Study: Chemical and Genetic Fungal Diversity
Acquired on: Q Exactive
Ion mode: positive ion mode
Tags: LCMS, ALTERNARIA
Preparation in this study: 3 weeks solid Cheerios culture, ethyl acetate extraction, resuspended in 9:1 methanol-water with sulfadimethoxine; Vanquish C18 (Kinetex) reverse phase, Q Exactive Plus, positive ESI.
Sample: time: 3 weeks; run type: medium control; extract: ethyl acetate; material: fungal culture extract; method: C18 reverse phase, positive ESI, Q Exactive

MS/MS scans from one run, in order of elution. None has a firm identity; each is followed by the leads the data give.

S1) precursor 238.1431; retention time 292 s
strong (>30%): 178.1221 [C11H16NO+ (loss of C2H4O2)] 198.1119 [C10H16NO3+ (loss of C3H4)] 238.1437 [precursor]
medium (5-30%): 153.0906 [C9H13O2+ (loss of C4H7NO)] 179.1256 197.0803
weak (<5%): 109.0645 137.0594 137.0957 181.0853
Annotation: Ion formula probably C13H20NO3+.

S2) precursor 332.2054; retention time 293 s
strong (>30%): 67.0541 [C5H7+] 69.0698 [C5H9+] 81.0697 [C6H9+] 93.0696 [C7H9+] 95.0489 [C6H7O+] 95.0852 [C7H11+] 107.0851 [C8H11+] 109.1007 [C8H13+] 113.0594 [C6H9O2+] 121.1008 [C9H13+] 135.1166 [C10H15+] 149.1324 [C11H17+] 163.0720 195.0983 250.2522 268.0467 268.2624 269.0693 273.0708 286.0562 291.0625 296.2568 300.0567 304.1902 314.0469 314.2678
medium (5-30%): 105.0694 [C8H9+] 314.1743
Annotation: Ion formula probably C16H30NO6+. This scan alone may not settle the call.

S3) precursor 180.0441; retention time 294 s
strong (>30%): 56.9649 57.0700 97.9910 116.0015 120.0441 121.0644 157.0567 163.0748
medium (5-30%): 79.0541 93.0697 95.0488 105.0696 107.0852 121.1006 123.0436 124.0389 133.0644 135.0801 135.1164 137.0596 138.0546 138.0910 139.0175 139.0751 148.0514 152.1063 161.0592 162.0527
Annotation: Probably not a sample metabolite as such: calcium adduct ion, CaC6H10N3O+. This scan alone may not settle the call.

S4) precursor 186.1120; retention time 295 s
strong (>30%): 57.0700 [C4H9+] 85.0282 [C4H5O2+] 102.0547 [C4H8NO2+ (loss of C5H8O)] 102.0911 [C5H12NO+ (loss of C4H4O2)]
medium (5-30%): 56.9649 67.0542 [C5H7+] 70.0650 [C4H8N+] 79.0540 [C6H7+] 81.0697 [C6H9+] 85.0645 [C5H9O+] 88.0214 93.0697 [C7H9+ (loss of C2H7NO3)] 95.0853 [C7H11+ (loss of C2H5NO3)] 109.0224 121.0645 [C8H9O+ (loss of CH7NO2)] 121.1009 123.0801 [C8H11O+ (loss of CH5NO2)] 123.1163 126.0630 130.0458 139.0513 140.0791 142.0561 151.0609 153.0620 162.0673 167.1064 168.0739
Annotation: C9H16NO3+; most likely C9H15NO3 as [M+H]+. No structure assigned.
Candidates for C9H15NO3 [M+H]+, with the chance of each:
CC(=O)CC(=O)NC(=O)CC(C)C (in silico): 0.07
2-methyl-N-(3-oxobutanoyl)butanamide, CCC(C)C(=O)NC(=O)CC(C)=O: 0.06
N-(3-oxobutanoyl)pentanamide, CCCCC(=O)NC(=O)CC(C)=O: 0.04
none of these: 0.83

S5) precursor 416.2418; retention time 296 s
strong (>30%): 58.0652 [C3H8N+] 134.0960 [C9H12N+] 152.0337 [C7H6NO3+] 188.0547 [C7H10NO5+] 200.0914 [C9H14NO4+] 312.1690
medium (5-30%): 81.0697 [C6H9+] 84.0441 [C4H6NO+] 93.0698 [C7H9+] 95.0850 [C7H11+] 102.0548 [C4H8NO2+] 105.0696 [C8H9+] 119.0852 [C9H11+] 143.0814 159.1162 [C12H15+] 161.1322 [C12H17+] 170.0444 [C7H8NO4+] 171.1482 173.1320 [C13H17+] 201.1628 [C15H21+] 210.1119 [C11H16NO3+] 227.1788 [C17H23+] 229.1945 [C17H25+] 256.1802 313.1731 370.2350 398.2750 416.2385 [precursor]
Annotation: C24H34NO5+; most likely C24H33NO5 as [M+H]+. No structure assigned. This scan alone may not settle the call.

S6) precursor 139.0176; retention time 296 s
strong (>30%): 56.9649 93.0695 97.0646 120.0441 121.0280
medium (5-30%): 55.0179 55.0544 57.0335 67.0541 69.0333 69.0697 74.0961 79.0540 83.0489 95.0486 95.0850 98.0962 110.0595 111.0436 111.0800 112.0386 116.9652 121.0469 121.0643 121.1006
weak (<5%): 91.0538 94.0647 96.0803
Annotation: Probably not a sample metabolite as such: calcium adduct ion, CaC4H7N2O+. This scan alone may not settle the call.

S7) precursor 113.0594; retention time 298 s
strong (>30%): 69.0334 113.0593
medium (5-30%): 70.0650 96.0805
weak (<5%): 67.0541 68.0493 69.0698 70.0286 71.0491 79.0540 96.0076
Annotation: Low-mass fragments fit 79.0540 C6H7+, 70.0286 C3H4NO+, 69.0334 C4H5O+.

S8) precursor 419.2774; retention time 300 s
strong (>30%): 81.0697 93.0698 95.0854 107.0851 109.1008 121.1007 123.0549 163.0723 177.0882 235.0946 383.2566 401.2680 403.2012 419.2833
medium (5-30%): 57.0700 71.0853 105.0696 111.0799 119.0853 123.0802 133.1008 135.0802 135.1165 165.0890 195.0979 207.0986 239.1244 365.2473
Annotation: Losses from the precursor: H2O to 401.2680, 2 H2O to 383.2566. Low-mass fragments fit 135.1165 C10H15+, 135.0802 C9H11O+, 133.1008 C10H13+, 123.0802 C8H11O+, 123.0549 C6H7N2O+, 121.1007 C9H13+, 119.0853 C9H11+, 111.0799 C7H11O+, 109.1008 C8H13+, 107.0851 C8H11+, 105.0696 C8H9+, 95.0854 C7H11+, 93.0698 C7H9+, 81.0697 C6H9+, 71.0853 C5H11+, 57.0700 C4H9+.

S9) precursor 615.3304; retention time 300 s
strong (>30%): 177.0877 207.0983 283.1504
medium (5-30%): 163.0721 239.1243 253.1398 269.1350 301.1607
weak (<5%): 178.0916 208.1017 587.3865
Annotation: Not annotated.

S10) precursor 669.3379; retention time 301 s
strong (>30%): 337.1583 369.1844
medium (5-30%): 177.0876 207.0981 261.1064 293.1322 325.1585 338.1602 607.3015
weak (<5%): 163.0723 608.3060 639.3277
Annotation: Unassigned.

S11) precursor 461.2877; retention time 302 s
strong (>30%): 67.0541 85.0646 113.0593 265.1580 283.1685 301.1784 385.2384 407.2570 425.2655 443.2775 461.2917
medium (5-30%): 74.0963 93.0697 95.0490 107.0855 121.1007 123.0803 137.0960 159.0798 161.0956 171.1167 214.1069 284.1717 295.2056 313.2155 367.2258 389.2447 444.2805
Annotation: Losses from the precursor: H2O to 443.2775, 3 H2O to 407.2570. Low-mass fragments fit 171.1167 C13H15+, 137.0960 C9H13O+, 123.0803 C8H11O+, 121.1007 C9H13+, 113.0593 C6H9O2+, 107.0855 C8H11+, 95.0490 C6H7O+, 93.0697 C7H9+, 85.0646 C5H9O+, 74.0963 C4H12N+, 67.0541 C5H7+.

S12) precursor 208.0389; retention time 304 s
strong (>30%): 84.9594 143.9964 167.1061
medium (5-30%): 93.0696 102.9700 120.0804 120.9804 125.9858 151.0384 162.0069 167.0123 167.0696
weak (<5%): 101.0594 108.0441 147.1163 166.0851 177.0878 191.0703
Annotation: Probably not a sample metabolite as such: calcium adduct ion, CaC7H10N3O2+.

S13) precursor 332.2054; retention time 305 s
strong (>30%): 60.0445 69.9738 81.0696 [C6H9+] 95.0489 [C6H7O+] 95.0854 [C7H11+] 107.0853 [C8H11+] 109.1007 [C8H13+] 113.0593 [C6H9O2+] 135.0805 [C9H11O+] 135.1168 [C10H15+] 163.0721 163.1475 [C12H19+] 268.0462 286.0577 291.0629 304.0688
medium (5-30%): 57.0702 [C4H9+] 67.0543 [C5H7+] 69.0699 [C5H9+] 121.1008 [C9H13+] 123.1166 [C9H15+] 145.1009 [C11H13+] 147.1164 [C11H15+] 149.0589 [C9H9O2+] 159.0806 [C11H11O+] 177.0882 225.1090 304.1888
Annotation: Ion formula probably C16H30NO6+. This scan alone may not settle the call.

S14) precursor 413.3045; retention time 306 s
strong (>30%): 214.1067 253.1943 [C19H25+]
medium (5-30%): 85.0646 [C5H9O+] 95.0852 [C7H11+] 109.1009 [C8H13+] 121.1008 [C9H13+] 143.0852 [C11H11+] 145.1007 [C11H13+] 147.1165 [C11H15+] 157.1004 [C12H13+] 159.1163 [C12H15+] 161.1319 [C12H17+] 170.1170 171.1162 [C13H15+] 182.1169 183.1195 196.0964 213.1633 [C16H21+] 215.1105 254.1976 271.2049 [C19H27O+] 337.2518 [C24H33O+ (loss of C3H8O2)] 394.2731 395.2931 [C27H39O2+ (loss of H2O)] 396.2958 413.3045 [precursor]
weak (<5%): 113.0595 [C6H9O2+] 133.1007 [C10H13+]
Annotation: C27H41O3+; most likely C27H40O3 as [M+H]+. No structure assigned.

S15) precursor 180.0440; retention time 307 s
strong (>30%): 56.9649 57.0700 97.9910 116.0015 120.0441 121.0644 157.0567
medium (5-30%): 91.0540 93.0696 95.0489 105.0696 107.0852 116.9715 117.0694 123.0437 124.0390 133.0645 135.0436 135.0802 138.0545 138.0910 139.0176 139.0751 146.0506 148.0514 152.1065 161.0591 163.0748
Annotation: Low-mass fragments fit 117.0694 C9H9+, 105.0696 C8H9+, 57.0700 C4H9+.

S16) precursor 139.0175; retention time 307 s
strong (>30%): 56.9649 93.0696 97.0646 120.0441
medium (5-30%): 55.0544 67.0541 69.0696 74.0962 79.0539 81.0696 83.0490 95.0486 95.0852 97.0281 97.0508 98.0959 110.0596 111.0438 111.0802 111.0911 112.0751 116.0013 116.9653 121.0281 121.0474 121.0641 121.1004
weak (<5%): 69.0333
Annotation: Probably not a sample metabolite as such: calcium adduct ion, CaC4H7N2O+. This scan alone may not settle the call.

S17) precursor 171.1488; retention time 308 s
strong (>30%): 72.0442 [C3H6NO+ (loss of C6H13N)] 89.0707 [C3H9N2O+ (loss of C6H10)] 171.1491 [precursor]
medium (5-30%): 57.0700 [C4H9+] 67.0542 [C5H7+] 69.0698 [C5H9+] 83.0853 [C6H11+ (loss of C3H8N2O)] 88.9522 100.1118 [C6H14N+ (loss of C3H5NO)] 107.0852 [C8H11+ (loss of CH8N2O)] 109.1009 [C8H13+ (loss of CH6N2O)] 111.0438 125.0594 130.0495 130.9660 142.1461 148.0179 148.9766 153.0903
weak (<5%): 55.0544 [C4H7+] 73.0282 81.0696 [C6H9+ (loss of C3H10N2O)] 84.0441 [C4H6NO+ (loss of C5H13N)] 97.0073 120.0232 125.0959 [C8H13O+ (loss of CH6N2)] 125.9606 130.0077
Annotation: C9H19N2O+; most likely C9H18N2O as [M+H]+. No structure assigned.

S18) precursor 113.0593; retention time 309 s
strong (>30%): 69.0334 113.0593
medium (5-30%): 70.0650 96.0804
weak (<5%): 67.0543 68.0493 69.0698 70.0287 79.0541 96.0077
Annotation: Low-mass fragments fit 79.0541 C6H7+, 70.0287 C3H4NO+, 69.0334 C4H5O+.

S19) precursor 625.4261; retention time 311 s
strong (>30%): 194.1171 [C11H16NO2+] 453.3056 [C23H41N4O5+] 481.3002 [C24H41N4O6+] 552.3743 [C28H50N5O6+ (loss of C3H7NO)] 580.3683 [C29H50N5O7+ (loss of C2H7N)]
medium (5-30%): 58.0653 [C3H8N+] 114.0546 [C5H8NO2+] 157.0967 [C7H13N2O2+] 175.1072 [C7H15N2O3+] 185.1273 [C9H17N2O2+] 195.1205 212.1275 [C11H18NO3+] 271.1646 [C13H23N2O4+] 283.1638 [C14H23N2O4+] 340.2219 [C17H30N3O4+] 368.2539 [C19H34N3O4+] 439.2893 [C22H39N4O5+] 454.3090 482.3039 553.3784 581.3717
weak (<5%): 70.0650 [C4H8N+] 86.0598 166.1217 [C10H16NO+] 186.1122 255.1695 279.2058 [C16H27N2O2+] 467.2839
Annotation: C31H57N6O7+; most likely C31H53N5O7 as [M+NH4]+. No structure assigned.
Candidates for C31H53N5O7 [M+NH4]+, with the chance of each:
CCC(C)C1NC(=O)C2CCCN2C(=O)C(C(C)CC)OC(=O)CCNC(=O)C(C)N(C)C(=O)C(C(C)CC)N(C)C1=O: 0.19
none of these: 0.81
